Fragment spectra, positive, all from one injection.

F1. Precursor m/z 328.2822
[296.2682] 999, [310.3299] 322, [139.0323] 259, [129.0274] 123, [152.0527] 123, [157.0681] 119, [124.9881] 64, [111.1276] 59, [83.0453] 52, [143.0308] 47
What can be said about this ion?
Ion formula probably C19H38NO3+. Retention 1241 s.

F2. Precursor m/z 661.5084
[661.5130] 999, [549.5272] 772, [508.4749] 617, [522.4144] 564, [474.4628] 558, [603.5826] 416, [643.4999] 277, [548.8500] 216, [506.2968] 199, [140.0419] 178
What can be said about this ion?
Losses from the precursor: H2O to 643.4999. Retention 1115 s.

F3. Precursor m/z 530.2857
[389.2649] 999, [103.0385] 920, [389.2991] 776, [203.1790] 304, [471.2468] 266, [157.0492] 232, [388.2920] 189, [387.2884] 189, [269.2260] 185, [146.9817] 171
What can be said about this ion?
Ion formula C26H45NO8P+; adduct and structure open. This scan alone may not settle the call. Retention 1013 s.

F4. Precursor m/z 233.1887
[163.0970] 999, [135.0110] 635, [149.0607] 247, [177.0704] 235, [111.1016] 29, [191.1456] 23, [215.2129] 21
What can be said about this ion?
Ion formula C16H25O+; adduct and structure open. This scan alone may not settle the call. Some main peaks are unassigned, so the spectrum may be mixed. Retention 1337 s.

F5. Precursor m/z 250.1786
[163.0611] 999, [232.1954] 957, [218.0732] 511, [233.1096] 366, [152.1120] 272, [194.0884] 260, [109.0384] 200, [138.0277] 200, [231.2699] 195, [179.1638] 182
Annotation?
Ion formula probably C15H24NO2+. Some main peaks are unassigned, so the spectrum may be mixed. Retention 1140 s.

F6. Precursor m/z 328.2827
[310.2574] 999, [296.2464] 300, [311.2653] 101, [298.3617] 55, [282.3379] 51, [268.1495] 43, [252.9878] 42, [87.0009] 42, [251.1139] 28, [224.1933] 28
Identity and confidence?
Ion formula probably C19H38NO3+. Some main peaks are unassigned, so the spectrum may be mixed. Retention 1346 s.

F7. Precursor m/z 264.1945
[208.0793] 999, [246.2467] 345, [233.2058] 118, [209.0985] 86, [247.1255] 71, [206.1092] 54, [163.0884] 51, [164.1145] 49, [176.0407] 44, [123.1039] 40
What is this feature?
Ion formula probably C16H26NO2+. Some main peaks are unassigned, so the spectrum may be mixed. Retention 1083 s.

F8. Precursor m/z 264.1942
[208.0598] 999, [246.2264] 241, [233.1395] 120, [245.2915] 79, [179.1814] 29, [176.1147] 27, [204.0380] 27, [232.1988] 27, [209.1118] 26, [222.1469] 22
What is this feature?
Ion formula probably C16H26NO2+. Some main peaks are unassigned, so the spectrum may be mixed. Retention 1026 s.

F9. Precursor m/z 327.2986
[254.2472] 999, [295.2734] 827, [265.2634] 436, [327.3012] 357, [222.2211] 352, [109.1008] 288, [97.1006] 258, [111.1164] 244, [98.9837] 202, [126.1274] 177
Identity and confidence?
Candidate ion formulas, none certain: C19H39N2O2+ (score 0.60, explains 95%). The first would be C19H38N2O2 as [M+H]+. Under C19H39N2O2+: fragment formulas: 295.2734 C18H35N2O+, 265.2634 C17H33N2+, 254.2472 C16H32NO+, 222.2211 C15H28N+, 126.1274 C8H16N+, 111.1164 C8H15+, 109.1008 C8H13+, 97.1006 C7H13+. Losses from the precursor: CH4O to 295.2734. Retention 1409 s.

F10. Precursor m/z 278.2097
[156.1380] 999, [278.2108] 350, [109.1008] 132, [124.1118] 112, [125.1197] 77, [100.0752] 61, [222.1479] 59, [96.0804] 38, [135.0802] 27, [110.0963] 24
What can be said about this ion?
[M+H]+ of C17H27NO2; a weak lead is 5-(2,5-dimethylphenoxy)-N,N,2,2-tetramethylpentanamide, Cc1ccc(C)c(OCCCC(C)(C)C(=O)N(C)C)c1 or something close to it. (p = 0.69). Retention 1164 s.
Peak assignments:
- 100.0752 C5H10NO+
- 109.1008 C8H13+
- 124.1118 C8H14N+
- 156.1380 C9H18NO+
- 222.1479 C13H20NO2+ loss of C4H8
- 278.2108 precursor

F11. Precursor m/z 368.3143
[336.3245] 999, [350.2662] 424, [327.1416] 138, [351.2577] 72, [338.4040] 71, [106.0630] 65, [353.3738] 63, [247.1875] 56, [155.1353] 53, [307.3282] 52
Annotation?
Ion formula probably C22H42NO3+. Retention 1260 s.

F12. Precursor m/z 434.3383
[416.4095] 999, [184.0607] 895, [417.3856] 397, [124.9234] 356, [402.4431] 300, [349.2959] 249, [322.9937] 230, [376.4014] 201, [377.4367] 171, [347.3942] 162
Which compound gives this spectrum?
Ion formula C23H49NO4P+; adduct and structure open. This scan alone may not settle the call. Retention 1305 s.

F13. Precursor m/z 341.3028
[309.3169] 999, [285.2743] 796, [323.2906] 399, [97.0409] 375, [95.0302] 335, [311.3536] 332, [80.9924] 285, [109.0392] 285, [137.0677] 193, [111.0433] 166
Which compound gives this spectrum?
Ion formula probably C21H41O3+. Retention 1202 s.

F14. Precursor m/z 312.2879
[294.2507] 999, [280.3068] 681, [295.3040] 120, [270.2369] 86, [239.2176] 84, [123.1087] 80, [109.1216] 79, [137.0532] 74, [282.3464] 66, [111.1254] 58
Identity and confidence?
Ion formula probably C19H38NO2+. Some main peaks are unassigned, so the spectrum may be mixed. Retention 1302 s.

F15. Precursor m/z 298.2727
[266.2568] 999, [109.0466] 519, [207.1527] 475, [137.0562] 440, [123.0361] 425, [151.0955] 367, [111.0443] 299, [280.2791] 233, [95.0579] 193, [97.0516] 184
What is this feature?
Ion formula probably C18H36NO2+. Some main peaks are unassigned, so the spectrum may be mixed. Retention 1097 s.

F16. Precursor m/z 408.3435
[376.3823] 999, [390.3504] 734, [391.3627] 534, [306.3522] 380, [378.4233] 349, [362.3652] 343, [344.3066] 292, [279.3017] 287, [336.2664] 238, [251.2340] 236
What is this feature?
Ion formula probably C25H46NO3+. This scan alone may not settle the call. Some main peaks are unassigned, so the spectrum may be mixed. Retention 1431 s.

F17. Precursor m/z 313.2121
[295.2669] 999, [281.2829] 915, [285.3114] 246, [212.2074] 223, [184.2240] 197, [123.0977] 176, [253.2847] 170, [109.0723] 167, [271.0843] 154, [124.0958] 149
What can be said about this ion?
Ion formula probably C19H30NaO2+. This ion alone may not settle the call. Some main peaks are unassigned, so the spectrum may be mixed. Retention 1093 s.

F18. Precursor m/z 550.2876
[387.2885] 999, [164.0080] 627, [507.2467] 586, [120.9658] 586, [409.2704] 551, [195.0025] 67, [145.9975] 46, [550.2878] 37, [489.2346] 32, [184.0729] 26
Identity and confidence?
Probably LPE 22:5, C27H46NO7P, as [M+Na]+. (p = 0.82). Retention 1023 s.
Peak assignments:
- 145.9975 C2H6NNaO3P+
- 164.0080 C2H8NNaO4P+
- 195.0025 C3H9NaO6P+
- 387.2885 C25H39O3+
- 507.2467 C25H41NaO7P+ loss of C2H5N
- 550.2878 precursor

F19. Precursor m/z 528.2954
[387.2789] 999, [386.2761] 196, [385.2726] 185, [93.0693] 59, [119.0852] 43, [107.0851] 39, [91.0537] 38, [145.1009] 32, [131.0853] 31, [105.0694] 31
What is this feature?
Losses from the precursor: C2H8NO4P to 387.2789. Low-mass fragments fit 93.0693 C7H9+. Retention 961 s.

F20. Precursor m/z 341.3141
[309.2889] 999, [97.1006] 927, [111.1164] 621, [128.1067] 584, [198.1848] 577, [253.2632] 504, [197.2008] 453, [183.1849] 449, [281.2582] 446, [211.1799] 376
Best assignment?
Ion formula probably C20H41N2O2+. (p = 0.88). Retention 1343 s.
Peak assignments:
- 97.1006 C7H13+
- 111.1164 C8H15+
- 128.1067 C7H14NO+
- 183.1849 C11H23N2+
- 197.2008 C12H25N2+
- 198.1848 C12H24NO+
- 211.1799 C12H23N2O+
- 253.2632 C16H33N2+ loss of C4H8O2
- 281.2582 C17H33N2O+ loss of C3H8O
- 309.2889 C19H37N2O+ loss of CH4O

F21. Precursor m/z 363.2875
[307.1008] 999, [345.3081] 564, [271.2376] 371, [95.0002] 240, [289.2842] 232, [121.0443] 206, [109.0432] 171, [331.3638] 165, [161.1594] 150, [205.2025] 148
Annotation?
No annotation. Retention 1102 s.

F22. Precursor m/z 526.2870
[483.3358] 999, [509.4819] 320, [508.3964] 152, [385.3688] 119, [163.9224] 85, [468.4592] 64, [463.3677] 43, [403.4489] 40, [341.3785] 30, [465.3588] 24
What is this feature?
Ion formula C25H46NNaO7P+; adduct and structure open. This scan alone may not settle the call. Some main peaks are unassigned, so the spectrum may be mixed. Retention 1104 s.

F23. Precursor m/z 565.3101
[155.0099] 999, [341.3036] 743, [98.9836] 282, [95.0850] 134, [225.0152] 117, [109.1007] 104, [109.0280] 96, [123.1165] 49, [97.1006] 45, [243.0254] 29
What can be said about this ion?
Ion formula probably C27H50O10P+. Likely class: Glycerophospholipids. (p = 0.89). Retention 1204 s.
Peak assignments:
- 95.0850 C7H11+
- 97.1006 C7H13+
- 98.9836 H4O4P+
- 109.0280 C6H5O2+
- 109.1007 C8H13+
- 123.1165 C9H15+
- 155.0099 C3H8O5P+
- 225.0152 C6H10O7P+
- 341.3036 C21H41O3+

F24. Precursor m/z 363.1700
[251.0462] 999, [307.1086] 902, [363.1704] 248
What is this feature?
Likely formula C20H27O4P ([M+H]+, ion C20H28O4P+). Likely class: Organic phosphoric acids and derivatives. (p = 0.72). Retention 1043 s.
Peak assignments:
- 251.0462 C12H12O4P+
- 307.1086 C16H20O4P+ loss of C4H8
- 363.1704 precursor
Chance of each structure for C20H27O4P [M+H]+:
- bis(4-tert-butylphenyl) hydrogen phosphate, CC(C)(C)c1ccc(OP(=O)(O)Oc2ccc(C(C)(C)C)cc2)cc1 0.28
- bis(2-tert-butylphenyl) hydrogen phosphate, CC(C)(C)c1ccccc1OP(=O)(O)Oc1ccccc1C(C)(C)C 0.08
- something else 0.64

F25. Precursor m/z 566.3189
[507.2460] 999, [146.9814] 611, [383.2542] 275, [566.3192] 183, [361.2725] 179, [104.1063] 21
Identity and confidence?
Probably LPC 20:4, C28H50NO7P, as [M+Na]+. (p = 0.89). Retention 955 s.
Peak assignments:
- 146.9814 C2H5NaO4P+
- 361.2725 C23H37O3+
- 507.2460 C25H41NaO7P+ loss of C3H9N
- 566.3192 precursor

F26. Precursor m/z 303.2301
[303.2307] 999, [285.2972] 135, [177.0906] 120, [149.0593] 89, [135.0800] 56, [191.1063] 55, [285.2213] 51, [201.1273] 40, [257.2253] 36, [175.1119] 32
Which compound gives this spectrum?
Ion formula probably C20H31O2+. (p = 0.80). Retention 1277 s.
Peak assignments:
- 135.0800 C9H11O+
- 149.0593 C9H9O2+
- 175.1119 C12H15O+
- 177.0906 C11H13O2+
- 191.1063 C12H15O2+
- 201.1273 C14H17O+
- 257.2253 C19H29+ loss of CH2O2
- 285.2213 C20H29O+ loss of H2O
- 303.2307 precursor

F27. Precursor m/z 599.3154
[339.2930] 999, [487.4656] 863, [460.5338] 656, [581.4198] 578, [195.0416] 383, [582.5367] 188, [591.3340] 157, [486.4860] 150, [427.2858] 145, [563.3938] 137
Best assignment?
Ion formula probably C27H52O12P+. Some main peaks are unassigned, so the spectrum may be mixed. Retention 943 s.

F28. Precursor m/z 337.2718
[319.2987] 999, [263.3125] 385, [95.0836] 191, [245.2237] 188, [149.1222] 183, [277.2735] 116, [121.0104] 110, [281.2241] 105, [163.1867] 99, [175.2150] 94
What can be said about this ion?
Ion formula probably C21H37O3+. Some main peaks are unassigned, so the spectrum may be mixed. Retention 1007 s.

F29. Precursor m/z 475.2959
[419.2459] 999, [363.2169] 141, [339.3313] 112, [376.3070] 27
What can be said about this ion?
Ion formula C28H44O4P+; adduct and structure open. This scan alone may not settle the call. Retention 990 s.

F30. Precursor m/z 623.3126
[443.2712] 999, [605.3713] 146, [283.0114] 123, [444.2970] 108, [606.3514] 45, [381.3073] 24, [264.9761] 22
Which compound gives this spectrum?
Ion formula C27H53NaO12P+; adduct and structure open. This scan alone may not settle the call. Retention 1087 s.

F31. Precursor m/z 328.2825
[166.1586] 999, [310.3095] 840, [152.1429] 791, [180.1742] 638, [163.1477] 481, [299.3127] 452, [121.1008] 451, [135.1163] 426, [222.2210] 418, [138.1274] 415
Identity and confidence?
Likely formula C19H37NO3 ([M+H]+, ion C19H38NO3+). (p = 0.71). Retention 1173 s.
Peak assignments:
- 121.1008 C9H13+
- 135.1163 C10H15+
- 138.1274 C9H16N+
- 152.1429 C10H18N+
- 163.1477 C12H19+
- 166.1586 C11H20N+
- 180.1742 C12H22N+
- 222.2210 C15H28N+

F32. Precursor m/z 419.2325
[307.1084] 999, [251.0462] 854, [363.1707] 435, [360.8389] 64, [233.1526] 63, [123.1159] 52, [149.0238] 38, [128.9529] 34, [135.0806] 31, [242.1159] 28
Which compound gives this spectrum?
[M+H]+ of C24H35O4P; a weak lead is CC(C)(C)c1ccc(OP(=O)(O)Oc2ccccc2C(C)(C)C)c(C(C)(C)C)c1 or something close to it. Likely class: Organic phosphoric acids and derivatives. (p = 0.50). Retention 1016 s.
Peak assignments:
- 123.1159 C9H15+
- 251.0462 C12H12O4P+
- 307.1084 C16H20O4P+
- 363.1707 C20H28O4P+ loss of C4H8
Chance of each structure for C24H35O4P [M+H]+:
- CC(C)(C)c1ccc(OP(=O)(O)Oc2ccccc2C(C)(C)C)c(C(C)(C)C)c1 0.11
- CC(C)(C)c1ccc(OP(=O)(O)Oc2ccc(C(C)(C)C)cc2C(C)(C)C)cc1 (in silico) 0.05
- something else 0.84

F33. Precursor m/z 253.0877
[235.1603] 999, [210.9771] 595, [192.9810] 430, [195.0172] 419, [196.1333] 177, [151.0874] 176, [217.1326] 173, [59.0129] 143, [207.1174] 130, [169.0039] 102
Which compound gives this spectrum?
Low-mass fragments fit 59.0129 C2H3O2+. Retention 1296 s.

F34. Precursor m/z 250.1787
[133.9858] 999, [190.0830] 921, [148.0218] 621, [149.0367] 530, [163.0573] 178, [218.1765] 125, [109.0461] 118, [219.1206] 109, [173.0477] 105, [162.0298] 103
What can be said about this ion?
Ion formula probably C15H24NO2+. Some main peaks are unassigned, so the spectrum may be mixed. Retention 967 s.

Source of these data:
Sample origin: Homo sapiens
Acquired on: LTQ Orbitrap Velos
Method: lipidomics, positive mode
Material: Calu-3 2B4 cells
Treatment: MERS-CoV delta35 mutant infection
Time: 0 hours
Study: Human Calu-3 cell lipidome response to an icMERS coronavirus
